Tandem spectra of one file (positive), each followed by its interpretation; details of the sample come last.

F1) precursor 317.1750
81.0701(14) C6H9+; 93.0699(14) C7H9+; 95.0855(14) C7H11+; 107.0855(17) C8H11+; 109.1012(15) C8H13+; 119.0855(15) C9H11+ loss of C10H14O4; 121.1012(14); 133.1012(14) C10H13+ loss of C9H12O4; 189.1273(23) C13H17O+ loss of C6H8O3; 217.1224(19) C14H17O2+ loss of C5H8O2; 245.1174(14) C15H17O3+ loss of C4H8O; 271.1689(18) C18H23O2+ loss of CH2O2; 299.1298(14); 299.1642(26) C19H23O3+ loss of H2O; 299.2011(18); 299.2408(32); 302.0422(28); 317.1744(100) C19H25O4+ precursor
Assignment: Ion formula probably C19H25O4+. Confidence 0.77. Retention 462 s.

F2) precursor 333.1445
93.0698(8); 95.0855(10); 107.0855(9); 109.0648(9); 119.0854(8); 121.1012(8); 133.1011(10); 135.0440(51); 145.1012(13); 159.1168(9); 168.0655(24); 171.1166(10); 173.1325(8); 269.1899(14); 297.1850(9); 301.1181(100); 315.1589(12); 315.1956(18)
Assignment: Neutral losses: CH4O to 301.1181. Fragments with one fitting formula: 173.1325 C13H17+, 171.1166 C13H15+, 168.0655 C8H10NO3+, 159.1168 C12H15+, 145.1012 C11H13+, 133.1011 C10H13+, 119.0854 C9H11+, 109.0648 C7H9O+, 107.0855 C8H11+, 95.0855 C7H11+, 93.0698 C7H9+. Ranked ion formulas (unconfirmed): C17H21N2O5+ (score 0.40, explains 81%). Retention 462 s.

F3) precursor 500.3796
97.0648(2); 99.0805(5) C6H11O+; 101.0961(3); 115.0754(9) C6H11O2+; 117.0910(100) C6H13O2+; 175.1329(42) C9H19O3+; 233.1749(13) C12H25O4+; 251.1854(3); 291.2166(3); 309.2267(3); 447.3465(3); 483.3521(6) C24H51O9+ loss of NH3
Assignment: [M+NH4]+ of C24H50O9, probably PPG (8), CC(O)COC(C)COC(C)COC(C)COC(C)COC(C)COC(C)COC(C)CO. Confidence 0.76. Retention 463 s.
Structure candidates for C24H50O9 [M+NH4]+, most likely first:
- PPG (8), CC(O)COC(C)COC(C)COC(C)COC(C)COC(C)COC(C)COC(C)CO (76%)
- OCCCOCCCOCCCOCCCOCCCOCCCOCCCOCCCO (5%)
- CC(O)COC(C)COC(C)COC(C)COCC(C)OCC(C)OCC(C)OCC(C)O (4%)
- not listed (15%)

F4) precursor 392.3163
81.0700(29) C6H9+; 87.0441(11) C4H7O2+; 88.0394(24) C3H6NO2+; 95.0855(35) C7H11+; 104.0706(41) C4H10NO2+; 107.0855(11) C8H11+; 109.1012(14) C8H13+; 119.0856(8) C9H11+; 123.1168(9) C9H15+; 133.1012(8) C10H13+; 137.1324(10) C10H17+; 147.1168(13) C11H15+; 172.1332(35) C9H18NO2+; 174.0761(19); 180.0688(27); 268.1907(17) C15H26NO3+ loss of C9H16; 328.2119(100); 392.3160(81) C24H42NO3+ precursor
Assignment: The ion is C24H42NO3+. A better scan would help confirm this. Confidence 0.96. Retention 467 s.

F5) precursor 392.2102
81.0701(22) C6H9+; 88.0394(22) C3H6NO2+; 95.0855(23) C7H11+; 104.0706(15) C4H10NO2+; 107.0855(5) C8H11+; 109.1012(6) C8H13+; 116.0706(5) C5H10NO2+; 137.1324(8) C10H17+; 144.0655(5) C6H10NO3+; 147.1168(5) C11H15+; 163.0424(4) C6H11O3S+; 172.1331(14) C9H18NO2+; 174.0761(18) C7H12NO4+; 180.0689(26) C6H14NO3S+; 268.1908(16) C15H26NO3+ loss of C3H8O3S; 310.2013(5) C17H28NO4+ loss of CH6O2S; 328.2119(100) C17H30NO5+ loss of CH4OS; 392.2116(13) C18H34NO6S+ precursor
Assignment: Ion C18H34NO6S+, likely [M+H]+ of C18H33NO6S; structure open. Confidence 0.77. Retention 468 s.

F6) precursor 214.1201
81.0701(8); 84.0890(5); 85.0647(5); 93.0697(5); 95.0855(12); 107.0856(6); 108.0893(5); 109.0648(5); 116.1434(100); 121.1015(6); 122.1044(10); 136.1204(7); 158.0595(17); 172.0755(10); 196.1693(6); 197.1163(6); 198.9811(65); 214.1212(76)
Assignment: The ion is C12H17NNaO+. This ion alone may not settle the call. Retention 472 s.

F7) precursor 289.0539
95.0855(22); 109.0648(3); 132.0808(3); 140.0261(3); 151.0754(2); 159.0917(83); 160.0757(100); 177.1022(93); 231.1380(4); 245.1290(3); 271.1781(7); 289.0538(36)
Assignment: Unknown. Retention 476 s.

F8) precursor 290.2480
83.0493(10) C5H7O+; 87.0441(5); 91.0541(2) C7H7+ loss of C12H25NO; 101.0597(2); 142.1590(2) C9H20N+ loss of C10H12O; 155.0702(6); 169.0859(7); 173.0809(3); 187.0967(1); 198.1850(2) C12H24NO+ loss of C7H8; 230.1169(1); 255.1224(1); 258.1125(2); 262.0855(1); 272.1768(1); 272.2372(40) C19H30N+ loss of H2O; 273.1338(4); 290.2477(100) C19H32NO+ precursor
Assignment: [M+H]+ of C19H31NO; a weak lead is Preubetain B, CCCCCCCC1CC(O)C(Cc2ccccc2)N1C or something close to it. Confidence 0.52. Retention 481 s.
Structure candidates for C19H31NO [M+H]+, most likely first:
- Preubetain B, CCCCCCCC1CC(O)C(Cc2ccccc2)N1C (37%)
- not listed (63%)

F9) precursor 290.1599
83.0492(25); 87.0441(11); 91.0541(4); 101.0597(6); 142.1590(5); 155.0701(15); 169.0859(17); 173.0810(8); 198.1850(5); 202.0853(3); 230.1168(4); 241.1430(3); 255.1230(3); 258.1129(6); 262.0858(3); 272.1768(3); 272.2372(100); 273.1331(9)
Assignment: Ion C13H24NO6+, likely [M+NH4]+ of C13H20O6; structure open. Retention 481 s.

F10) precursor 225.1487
93.0699(11) C7H9+ loss of C6H12O3; 99.0441(100) C5H7O2+ loss of C8H14O; 107.0855(38) C8H11+ loss of C5H10O3; 109.0648(28) C7H9O+ loss of C6H12O2; 121.1011(20); 123.0804(27); 123.1167(16) C9H15+ loss of C4H6O3; 125.0961(11) C8H13O+ loss of C5H8O2; 133.1012(9) C10H13+ loss of C3H8O3; 147.1168(14) C11H15+ loss of C2H6O3; 149.0961(19) C10H13O+ loss of C3H8O2; 165.1105(11); 165.1274(19) C11H17O+ loss of C2H4O2; 167.1066(42) C10H15O2+ loss of C3H6O; 183.1379(41) C11H19O2+ loss of C2H2O; 207.1379(16) C13H19O2+ loss of H2O; 207.1573(43); 225.1482(24) C13H21O3+ precursor
Assignment: Ion C13H21O3+, likely [M+H]+ of C13H20O3; structure open. Confidence 0.84. Retention 482 s.

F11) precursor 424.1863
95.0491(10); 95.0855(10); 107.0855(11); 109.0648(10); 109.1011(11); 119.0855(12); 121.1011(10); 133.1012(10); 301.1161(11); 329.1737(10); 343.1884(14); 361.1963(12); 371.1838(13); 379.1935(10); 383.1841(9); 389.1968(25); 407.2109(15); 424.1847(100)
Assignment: Fragments with one fitting formula: 133.1012 C10H13+, 119.0855 C9H11+, 109.1011 C8H13+, 109.0648 C7H9O+, 107.0855 C8H11+, 95.0855 C7H11+, 95.0491 C6H7O+. Retention 485 s.

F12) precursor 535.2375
87.0441(52) C4H7O2+; 95.0856(5) C7H11+; 97.0648(4) C6H9O+; 105.0547(10) C4H9O3+; 107.0855(4) C8H11+; 109.0649(4); 109.1011(3); 119.0853(3); 121.1013(4); 149.0960(4); 155.0702(100) C8H11O3+; 173.0809(25) C8H13O4+; 191.0912(12) C8H15O5+; 241.1062(7) C12H17O5+; 259.1170(19) C12H19O6+; 277.1275(6) C12H21O7+; 345.1545(5) C16H25O8+ loss of C8H14O5; 517.3051(9)
Assignment: [M+H]+ of C24H38O13, probably CC(O)CC(=O)OC(C)CC(=O)OC(C)CC(=O)OC(C)CC(=O)OC(C)CC(=O)OC(C)CC(=O)O. Confidence 0.72. Retention 486 s.
Structure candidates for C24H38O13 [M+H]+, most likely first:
- CC(O)CC(=O)OC(C)CC(=O)OC(C)CC(=O)OC(C)CC(=O)OC(C)CC(=O)OC(C)CC(=O)O (72%)
- not listed (28%)

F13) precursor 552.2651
87.0441(34) C4H7O2+; 105.0546(7) C4H9O3+; 155.0702(100) C8H11O3+; 173.0808(24) C8H13O4+; 191.0913(10) C8H15O5+; 241.1069(13) C12H17O5+; 259.1176(25) C12H19O6+; 277.1281(10) C12H21O7+; 345.1544(11) C16H25O8+; 363.1650(6) C16H27O9+ loss of C8H15NO4
Assignment: [M+NH4]+ of C24H38O13, probably CC(O)CC(=O)OC(C)CC(=O)OC(C)CC(=O)OC(C)CC(=O)OC(C)CC(=O)OC(C)CC(=O)O. Confidence 0.76. Retention 487 s.
Structure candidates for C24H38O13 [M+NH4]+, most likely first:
- CC(O)CC(=O)OC(C)CC(=O)OC(C)CC(=O)OC(C)CC(=O)OC(C)CC(=O)OC(C)CC(=O)O (76%)
- not listed (24%)

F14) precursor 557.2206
81.0700(1); 95.0493(1); 95.0855(1); 107.0857(1); 109.0647(1); 119.0854(1); 123.0805(1); 145.1013(1); 149.0964(1); 195.0627(24) C8H12NaO4+; 213.0733(11) C8H14NaO5+; 281.0995(42) C12H18NaO6+; 299.1101(20) C12H20NaO7+; 367.1363(23) C16H24NaO8+ loss of C8H14O5; 385.1469(14) C16H26NaO9+ loss of C8H12O4; 453.1728(11) C20H30NaO10+ loss of C4H8O3; 471.1837(10) C20H32NaO11+ loss of C4H6O2; 557.2198(100) C24H38NaO13+ precursor
Assignment: [M+Na]+ of C24H38O13, probably CC(O)CC(=O)OC(C)CC(=O)OC(C)CC(=O)OC(C)CC(=O)OC(C)CC(=O)OC(C)CC(=O)O. Class: Carboxylic acids and derivatives. Confidence 0.79. Retention 487 s.
Structure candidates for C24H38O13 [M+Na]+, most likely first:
- CC(O)CC(=O)OC(C)CC(=O)OC(C)CC(=O)OC(C)CC(=O)OC(C)CC(=O)OC(C)CC(=O)O (79%)
- not listed (21%)

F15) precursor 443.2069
81.0701(12) C6H9+; 93.0697(10) C7H9+; 95.0491(10) C6H7O+; 95.0855(12) C7H11+; 105.0699(10) C8H9+; 107.0855(14) C8H11+; 109.0647(10) C7H9O+; 109.1013(10) C8H13+; 119.0856(14) C9H11+; 121.1012(14); 133.1011(13) C10H13+; 145.1012(11) C11H13+; 159.1166(10) C12H15+; 173.0959(11) C12H13O+; 215.1067(21) C14H15O2+; 243.1016(87) C15H15O3+; 257.1171(54) C16H17O3+ loss of C9H14O4; 285.1122(100) C17H17O4+ loss of C8H14O3
Assignment: Ion formula probably C25H31O7+. May be an in-source fragment. Confidence 0.77. Retention 488 s.

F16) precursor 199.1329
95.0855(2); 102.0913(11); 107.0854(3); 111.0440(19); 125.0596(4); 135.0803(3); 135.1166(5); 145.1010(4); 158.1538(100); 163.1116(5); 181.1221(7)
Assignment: Ion C11H19O3+, likely [M+H]+ of C11H18O3; structure open. Much of the strong signal is not assigned to this ion. Retention 488 s.

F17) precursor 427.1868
81.0700(3); 93.0698(3); 95.0855(4); 100.0393(4); 101.0597(4); 107.0854(4) C8H11+; 109.1010(3); 119.0854(4) C9H11+; 121.1012(3); 133.1011(4); 135.0803(10); 145.1012(6) C11H13+; 147.0803(7) C10H11O+; 161.0961(9) C11H13O+; 173.0960(24) C12H13O+; 234.1125(100) C13H16NO3+ loss of C10H11NO3; 409.2016(4); 427.1820(11) C23H27N2O6+ precursor
Assignment: [M+H]+ of C23H26N2O6; best candidate, uncertain: CC(C)(c1ccc(OCC2CNC(=O)O2)cc1)c1ccc(OCC2CNC(=O)O2)cc1. Confidence 0.52. Retention 489 s.
Structure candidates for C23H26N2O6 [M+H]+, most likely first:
- CC(C)(c1ccc(OCC2CNC(=O)O2)cc1)c1ccc(OCC2CNC(=O)O2)cc1 (52%)
- not listed (48%)

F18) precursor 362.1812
81.0700(2); 87.0441(15) C4H7O2+; 95.0855(3); 107.0856(3); 155.0702(100) C8H11O3+; 173.0809(11) C8H13O4+ loss of C8H15NO4; 241.1067(11) C12H17O5+ loss of C4H11NO3; 259.1175(17) C12H19O6+ loss of C4H9NO2; 299.1639(3); 327.1584(5); 344.1915(3); 345.1556(18)
Assignment: [M+NH4]+ of C16H24O8; best candidate, uncertain: CC1CC(=O)OC(C)CC(=O)OC(C)CC(=O)OC(C)CC(=O)O1. Confidence 0.53. Retention 489 s.
Structure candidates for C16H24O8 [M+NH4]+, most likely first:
- CC1CC(=O)OC(C)CC(=O)OC(C)CC(=O)OC(C)CC(=O)O1 (53%)
- not listed (47%)

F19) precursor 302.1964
81.0700(22) C6H9+; 85.0650(13) C5H9O+; 90.0550(95) C3H8NO2+; 93.0698(21) C7H9+; 95.0855(35) C7H11+; 107.0855(18) C8H11+ loss of C7H17NO5; 109.1011(22) C8H13+ loss of C7H15NO5; 119.0856(13) C9H11+ loss of C6H17NO5; 121.1013(14); 149.1323(23) C11H17+ loss of C4H11NO5; 177.1277(12) C12H17O+ loss of C3H11NO4; 195.1011(12); 235.1693(13); 253.1792(14); 256.0717(100); 256.1911(35) C14H26NO3+ loss of CH2O2; 267.1617(12); 284.0666(29)
Assignment: Ion C15H28NO5+, likely [M+H]+ of C15H27NO5; structure open. Confidence 0.93. Retention 490 s.

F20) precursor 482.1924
269.1295(4); 287.1400(4); 320.1393(6) C19H18N3O2+ loss of C6H10O5; 358.1551(6) C22H20N3O2+ loss of C3H8O5; 362.1500(24) C21H20N3O3+ loss of C4H8O4; 363.1656(7); 376.1658(8) C22H22N3O3+ loss of C3H6O4; 380.1604(13) C21H22N3O4+ loss of C4H6O3; 386.1493(5) C23H20N3O3+ loss of C2H8O4; 389.1373(14) C24H21O5+ loss of CH7N3O2; 404.1606(58) C23H22N3O4+ loss of C2H6O3; 406.1761(6) C23H24N3O4+ loss of C2H4O3; 408.1551(5) C22H22N3O5+ loss of C3H6O2; 422.1711(100) C23H24N3O5+ loss of C2H4O2; 432.1552(8) C24H22N3O5+ loss of CH6O2; 440.1817(6) C23H26N3O6+ loss of C2H2O; 450.1658(28) C24H24N3O6+ loss of CH4O; 482.1913(39) C25H28N3O7+ precursor
Assignment: Ion C25H28N3O7+, likely [M+H]+ of C25H27N3O7; structure open. Confidence 0.87. Retention 492 s.

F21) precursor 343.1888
81.0700(8) C6H9+; 83.0856(53) C6H11+; 89.0598(14) C4H9O2+; 95.0855(8) C7H11+; 98.9841(94) H4O4P+; 101.0961(60) C6H13O+; 107.0855(9) C8H11+; 109.1012(7) C8H13+; 119.0856(7) C9H11+; 124.9998(32) C2H6O4P+; 133.1012(6) C10H13+; 143.0103(88) C2H8O5P+; 187.0364(10) C4H12O6P+ loss of C10H20O; 199.0729(31) C6H16O5P+ loss of C8H16O2; 243.0993(100) C8H20O6P+ loss of C6H12O; 325.1437(9); 325.1801(7); 343.1896(33) C14H32O7P+ precursor
Assignment: [M+H]+ of C14H31O7P; best candidate, uncertain: bis(2-butoxyethyl) 2-hydroxyethyl phosphate, CCCCOCCOP(=O)(OCCO)OCCOCCCC. Confidence 0.61. Retention 492 s.
Structure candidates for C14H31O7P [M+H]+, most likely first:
- bis(2-butoxyethyl) 2-hydroxyethyl phosphate, CCCCOCCOP(=O)(OCCO)OCCOCCCC (61%)
- CCCCOCCOCCOP(=O)(O)OCCOCCCC (in silico) (5%)
- not listed (34%)

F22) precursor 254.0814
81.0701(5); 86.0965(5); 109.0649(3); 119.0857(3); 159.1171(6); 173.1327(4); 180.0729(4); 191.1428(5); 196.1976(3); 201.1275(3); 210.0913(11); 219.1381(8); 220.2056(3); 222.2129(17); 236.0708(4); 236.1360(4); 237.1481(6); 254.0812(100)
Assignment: Ion formula probably C15H12NO3+. A better scan would help confirm this. Retention 493 s.

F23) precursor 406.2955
81.0701(25) C6H9+; 83.0493(24) C5H7O+; 93.0699(27) C7H9+; 95.0855(26) C7H11+; 104.0706(61) C4H10NO2+; 107.0855(45) C8H11+; 109.1013(26) C8H13+; 125.0596(33) C7H9O2+; 133.1012(24) C10H13+; 135.0804(25); 153.0908(46) C9H13O2+; 172.1332(72) C9H18NO2+; 342.1522(53); 343.1902(30); 353.1745(24); 371.1852(48); 389.1963(49); 406.2944(100) C24H40NO4+ precursor
Assignment: Ion C24H40NO4+, likely [M+H]+ of C24H39NO4; structure open. Confidence 0.76. Retention 496 s.

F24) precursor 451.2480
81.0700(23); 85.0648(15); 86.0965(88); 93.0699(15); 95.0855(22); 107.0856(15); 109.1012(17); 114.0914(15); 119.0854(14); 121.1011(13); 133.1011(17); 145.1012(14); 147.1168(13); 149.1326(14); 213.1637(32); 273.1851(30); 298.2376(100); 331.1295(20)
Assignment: Fragments with one fitting formula: 149.1326 C11H17+, 147.1168 C11H15+, 145.1012 C11H13+, 133.1011 C10H13+, 119.0854 C9H11+, 114.0914 C6H12NO+, 109.1012 C8H13+, 107.0856 C8H11+, 95.0855 C7H11+, 93.0699 C7H9+, 86.0965 C5H12N+, 85.0648 C5H9O+, 81.0700 C6H9+. Possible markers: 86.0965 (leucine or isoleucine immonium). Retention 502 s.

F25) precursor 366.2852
81.0700(27) C6H9+; 95.0854(22) C7H11+; 99.0440(22) C5H7O2+; 99.0805(43) C6H11O+; 107.0855(25) C8H11+; 109.0648(22) C7H9O+; 109.1012(26) C8H13+; 115.0753(39) C6H11O2+; 119.0854(22) C9H11+; 145.1011(23) C11H13+; 157.1223(100) C9H17O2+; 285.1848(41); 289.1794(33); 303.1952(39); 313.1796(40); 331.1903(84); 349.1636(24); 349.2013(49)
Assignment: Ion C18H40NO6+, likely [M+NH4]+ of C18H36O6; structure open. Confidence 0.83. Retention 503 s.

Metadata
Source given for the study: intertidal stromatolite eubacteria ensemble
Mass spectrometer: Q Exactive
Study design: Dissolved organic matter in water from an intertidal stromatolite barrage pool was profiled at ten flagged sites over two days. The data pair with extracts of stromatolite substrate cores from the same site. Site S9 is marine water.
Setting: stromatolite barrage pool
Site: S6
Extract: methanol (100%)
Material: pool water (dissolved organic matter)
Method: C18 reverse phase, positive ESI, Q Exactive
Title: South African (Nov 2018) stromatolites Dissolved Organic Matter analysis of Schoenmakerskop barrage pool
